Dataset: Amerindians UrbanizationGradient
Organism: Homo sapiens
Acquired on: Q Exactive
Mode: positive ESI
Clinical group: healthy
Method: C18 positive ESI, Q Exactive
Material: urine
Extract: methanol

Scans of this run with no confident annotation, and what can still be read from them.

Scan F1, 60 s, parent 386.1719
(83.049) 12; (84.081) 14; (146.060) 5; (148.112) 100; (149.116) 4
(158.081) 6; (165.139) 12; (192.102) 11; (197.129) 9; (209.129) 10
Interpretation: Small ions: 165.139 C10H17N2+, 148.112 C10H14N+, 84.081 C5H10N+, 83.049 C5H7O+. Formula candidates: C20H24N3O5+ (score 0.22, explains 95%).

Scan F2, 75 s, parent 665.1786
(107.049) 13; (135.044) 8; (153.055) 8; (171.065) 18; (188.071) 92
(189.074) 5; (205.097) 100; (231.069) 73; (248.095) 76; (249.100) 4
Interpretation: Small ions: 153.055 C8H9O3+, 107.049 C7H7O+.

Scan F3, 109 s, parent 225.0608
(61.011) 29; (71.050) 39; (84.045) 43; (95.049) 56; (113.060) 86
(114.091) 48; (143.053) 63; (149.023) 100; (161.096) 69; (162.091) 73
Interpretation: Small ions: 84.045 C4H6NO+.

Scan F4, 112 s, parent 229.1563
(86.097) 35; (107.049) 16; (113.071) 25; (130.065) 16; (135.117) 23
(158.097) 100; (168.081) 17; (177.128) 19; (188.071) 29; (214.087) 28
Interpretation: Small ions: 158.097 C11H12N+, 135.117 C10H15+, 113.071 C5H9N2O+, 86.097 C5H12N+.

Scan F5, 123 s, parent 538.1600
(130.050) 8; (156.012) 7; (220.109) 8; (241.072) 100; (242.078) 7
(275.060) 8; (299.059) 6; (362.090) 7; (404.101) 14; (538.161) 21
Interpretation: Small ions: 130.050 C5H8NO3+.

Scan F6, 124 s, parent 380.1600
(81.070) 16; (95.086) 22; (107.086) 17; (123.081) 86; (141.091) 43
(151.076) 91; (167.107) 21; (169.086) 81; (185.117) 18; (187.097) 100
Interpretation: Formula candidates: C21H22N3O4+ (score 0.59, explains 97%). If right, neutral C21H21N3O4, [M+H]+. Under C21H22N3O4+: fragment formulas: 187.097 C9H15O4+, 169.086 C9H13O3+, 167.107 C10H15O2+, 151.076 C9H11O2+, 141.091 C8H13O2+, 123.081 C8H11O+, 107.086 C8H11+, 95.086 C7H11+, 81.070 C6H9+.

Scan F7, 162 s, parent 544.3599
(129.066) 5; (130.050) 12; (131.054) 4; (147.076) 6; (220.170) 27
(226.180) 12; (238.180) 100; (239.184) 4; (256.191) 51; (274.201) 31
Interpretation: Small ions: 147.076 C5H11N2O3+, 130.050 C5H8NO3+, 129.066 C5H9N2O2+. Formula candidates: C27H50N3O8+ (score 0.32, explains 90%).

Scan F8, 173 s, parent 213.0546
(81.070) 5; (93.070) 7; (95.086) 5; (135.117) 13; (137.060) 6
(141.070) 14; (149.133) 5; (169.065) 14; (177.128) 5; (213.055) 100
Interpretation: Tentative composition C13H9O3+.
